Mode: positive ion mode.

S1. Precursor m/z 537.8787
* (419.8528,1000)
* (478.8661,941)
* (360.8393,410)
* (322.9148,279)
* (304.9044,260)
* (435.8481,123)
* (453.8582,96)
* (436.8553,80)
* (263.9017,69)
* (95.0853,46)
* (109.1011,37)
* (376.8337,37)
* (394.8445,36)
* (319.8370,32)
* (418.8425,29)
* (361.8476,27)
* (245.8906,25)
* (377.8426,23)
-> Reads as inorganic or metal-containing ion. RT = 27.7 min

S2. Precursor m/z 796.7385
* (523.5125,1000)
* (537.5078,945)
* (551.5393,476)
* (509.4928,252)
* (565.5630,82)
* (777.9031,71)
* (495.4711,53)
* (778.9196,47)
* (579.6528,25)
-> Ion formula probably C49H98NO6+. A better scan would help confirm this. RT = 27.7 min

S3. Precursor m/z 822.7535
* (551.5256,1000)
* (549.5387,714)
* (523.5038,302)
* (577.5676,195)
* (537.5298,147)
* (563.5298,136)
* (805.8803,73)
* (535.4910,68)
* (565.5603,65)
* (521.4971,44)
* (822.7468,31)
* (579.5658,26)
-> Ion formula probably C51H100NO6+. RT = 27.8 min

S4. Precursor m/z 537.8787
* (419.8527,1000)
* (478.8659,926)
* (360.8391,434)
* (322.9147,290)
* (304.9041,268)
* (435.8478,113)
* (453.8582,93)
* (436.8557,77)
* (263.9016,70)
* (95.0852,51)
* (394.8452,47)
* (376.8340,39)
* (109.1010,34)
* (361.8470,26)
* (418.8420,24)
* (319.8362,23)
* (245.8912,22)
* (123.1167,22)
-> Reads as inorganic or metal-containing ion. RT = 27.9 min

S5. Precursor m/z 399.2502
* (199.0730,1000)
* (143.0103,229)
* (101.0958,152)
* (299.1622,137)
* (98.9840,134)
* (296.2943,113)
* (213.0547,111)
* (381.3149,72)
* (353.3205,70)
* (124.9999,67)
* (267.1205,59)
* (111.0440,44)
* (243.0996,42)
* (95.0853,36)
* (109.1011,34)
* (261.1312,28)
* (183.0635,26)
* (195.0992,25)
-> Likely Tri(butoxyethyl)phosphate, CCCCOCCOP(=O)(OCCOCCCC)OCCOCCCC (C18H39O7P, [M+H]+). Likely class: Organic phosphoric acids and derivatives. RT = 27.7 min.
Chance of each structure for C18H39O7P [M+H]+: 89% Tri(butoxyethyl)phosphate, CCCCOCCOP(=O)(OCCOCCCC)OCCOCCCC; 11% something else
Annotated peaks: m/z 299.1622 C12H28O6P+ from *OP(=O)(OCCOCCCC)OCCOCCCC; m/z 243.0996 C8H20O6P+; m/z 199.0730 C6H16O5P+; m/z 143.0103 C2H8O5P+; m/z 124.9999 C2H6O4P+; m/z 111.0440 C6H7O2+; m/z 101.0958 C6H13O+ from *CCOCCCC; m/z 98.9840 H4O4P+

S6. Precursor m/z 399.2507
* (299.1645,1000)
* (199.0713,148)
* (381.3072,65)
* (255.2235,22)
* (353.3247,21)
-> Ion formula C18H40O7P+; adduct and structure open. A better scan would help confirm this. RT = 27.9 min

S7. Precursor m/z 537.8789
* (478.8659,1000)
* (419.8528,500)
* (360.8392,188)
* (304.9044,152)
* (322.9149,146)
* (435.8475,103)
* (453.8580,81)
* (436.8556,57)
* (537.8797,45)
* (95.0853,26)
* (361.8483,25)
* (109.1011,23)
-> Reads as inorganic or metal-containing ion. RT = 27.6 min

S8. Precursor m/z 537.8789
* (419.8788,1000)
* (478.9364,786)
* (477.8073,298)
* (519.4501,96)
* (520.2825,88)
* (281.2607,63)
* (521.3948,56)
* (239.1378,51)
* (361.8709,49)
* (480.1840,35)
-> Reads as inorganic or metal-containing ion. RT = 27.6 min

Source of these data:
Mass spectrometer: LTQ Velos ETD
This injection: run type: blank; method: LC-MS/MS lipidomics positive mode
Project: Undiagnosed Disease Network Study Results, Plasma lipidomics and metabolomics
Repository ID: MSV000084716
